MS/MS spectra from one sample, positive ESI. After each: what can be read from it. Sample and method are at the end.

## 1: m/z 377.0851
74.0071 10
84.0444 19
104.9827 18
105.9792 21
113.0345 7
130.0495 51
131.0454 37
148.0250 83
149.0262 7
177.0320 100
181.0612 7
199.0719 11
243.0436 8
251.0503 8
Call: By mass alone: 130.0495 C5H8NO3+, 113.0345 C4H5N2O2+, 84.0444 C4H6NO+. Often a marker: 84.0444 (glutamate or glutamine fragment); isomers are possible. Elutes at 2.3 min.

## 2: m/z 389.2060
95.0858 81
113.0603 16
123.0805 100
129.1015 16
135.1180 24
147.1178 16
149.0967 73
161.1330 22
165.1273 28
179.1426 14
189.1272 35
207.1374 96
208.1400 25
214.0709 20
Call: By mass alone: 165.1273 C11H17O+, 123.0805 C8H11O+, 95.0858 C7H11+. Elutes at 3.2 min.

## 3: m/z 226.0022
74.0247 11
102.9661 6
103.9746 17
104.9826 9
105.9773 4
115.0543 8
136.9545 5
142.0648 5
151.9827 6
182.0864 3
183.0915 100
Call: Tentative composition C6H12NO2S3+. Much of the strong signal is not assigned to this ion. Elutes at 2.8 min.

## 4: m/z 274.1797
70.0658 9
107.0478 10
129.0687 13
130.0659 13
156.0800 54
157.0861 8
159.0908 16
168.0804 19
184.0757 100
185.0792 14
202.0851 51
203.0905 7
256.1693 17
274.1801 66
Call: Neutral losses: H2O to 256.1693. By mass alone: 156.0800 C11H10N+. Elutes at 3.0 min.

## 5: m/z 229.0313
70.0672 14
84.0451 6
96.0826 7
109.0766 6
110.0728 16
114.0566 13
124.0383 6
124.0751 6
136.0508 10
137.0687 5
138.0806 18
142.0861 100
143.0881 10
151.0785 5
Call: No confident match or formula. Elutes at 0.4 min.

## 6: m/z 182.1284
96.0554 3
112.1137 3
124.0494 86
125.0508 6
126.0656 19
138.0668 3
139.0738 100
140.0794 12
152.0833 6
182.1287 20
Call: Likely formula C9H15N3O ([M+H]+, ion C9H16N3O+). This scan alone may not settle the call. Elutes at 3.3 min.

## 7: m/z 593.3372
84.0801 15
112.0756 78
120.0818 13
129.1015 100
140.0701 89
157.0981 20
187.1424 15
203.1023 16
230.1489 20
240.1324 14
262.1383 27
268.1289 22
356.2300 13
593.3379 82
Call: By mass alone: 140.0701 C7H10NO2+, 112.0756 C6H10NO+. Elutes at 3.4 min.

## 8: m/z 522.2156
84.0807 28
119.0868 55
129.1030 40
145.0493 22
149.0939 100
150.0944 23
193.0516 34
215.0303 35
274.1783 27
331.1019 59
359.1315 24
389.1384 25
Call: By mass alone: 145.0493 C6H9O4+, 84.0807 C5H10N+. Often a marker: 84.0807 (lysine or pipecolate immonium); isomers are possible. Elutes at 3.0 min.

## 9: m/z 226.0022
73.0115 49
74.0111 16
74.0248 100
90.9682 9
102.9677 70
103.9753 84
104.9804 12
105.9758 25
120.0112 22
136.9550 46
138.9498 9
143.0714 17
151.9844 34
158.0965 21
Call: Tentative composition C6H12NO2S3+. This spectrum alone may not be enough to confirm it. Elutes at 1.9 min.

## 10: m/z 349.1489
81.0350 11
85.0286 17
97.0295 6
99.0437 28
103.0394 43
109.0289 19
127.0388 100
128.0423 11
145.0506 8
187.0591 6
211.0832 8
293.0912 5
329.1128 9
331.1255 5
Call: By mass alone: 145.0506 C7H5N4+, 127.0388 C6H7O3+, 103.0394 C4H7O3+, 99.0437 C5H7O2+, 85.0286 C4H5O2+. Elutes at 2.7 min.

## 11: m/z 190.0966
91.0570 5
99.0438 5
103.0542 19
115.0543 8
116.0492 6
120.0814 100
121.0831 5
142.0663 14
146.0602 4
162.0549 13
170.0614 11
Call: By mass alone: 116.0492 C8H6N+, 115.0543 C9H7+, 103.0542 C8H7+. Elutes at 1.4 min.

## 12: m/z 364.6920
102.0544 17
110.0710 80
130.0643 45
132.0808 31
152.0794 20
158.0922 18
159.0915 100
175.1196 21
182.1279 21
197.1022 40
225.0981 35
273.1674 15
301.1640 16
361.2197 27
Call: By mass alone: 159.0915 C10H11N2+, 158.0922 C6H12N3O2+, 132.0808 C9H10N+, 110.0710 C5H8N3+, 102.0544 C4H8NO2+. Often a marker: 159.0915 (tryptophan immonium), 110.0710 (histidine immonium); isomers are possible. Elutes at 3.3 min.

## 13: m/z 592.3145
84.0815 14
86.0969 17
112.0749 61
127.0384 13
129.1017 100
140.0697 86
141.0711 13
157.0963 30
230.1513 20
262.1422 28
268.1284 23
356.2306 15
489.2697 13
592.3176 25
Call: By mass alone: 129.1017 C6H13N2O+, 127.0384 C6H7O3+. Elutes at 3.4 min.

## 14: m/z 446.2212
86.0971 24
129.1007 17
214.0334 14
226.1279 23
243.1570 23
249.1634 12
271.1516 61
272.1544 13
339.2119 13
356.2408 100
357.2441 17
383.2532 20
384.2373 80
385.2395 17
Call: Unassigned. Elutes at 3.1 min.

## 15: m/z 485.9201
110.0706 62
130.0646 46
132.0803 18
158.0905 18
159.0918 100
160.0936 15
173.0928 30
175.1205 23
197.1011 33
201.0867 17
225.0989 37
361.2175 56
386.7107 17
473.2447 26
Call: By mass alone: 159.0918 C10H11N2+, 132.0803 C9H10N+, 130.0646 C9H8N+. Often a marker: 159.0918 (tryptophan immonium), 130.0646 (indole methylene); isomers are possible. Elutes at 3.3 min.

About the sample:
Source given for the study: food metagenome
MS platform: maXis
Food category: food_source_plant
Setting: solid material, frozen
Extract: ethanol-water (19:1)
Material: Salsa_NFS
Method: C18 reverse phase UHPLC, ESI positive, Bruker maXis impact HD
Study: GFOP - Food - Beverage - Data set 1
Tags: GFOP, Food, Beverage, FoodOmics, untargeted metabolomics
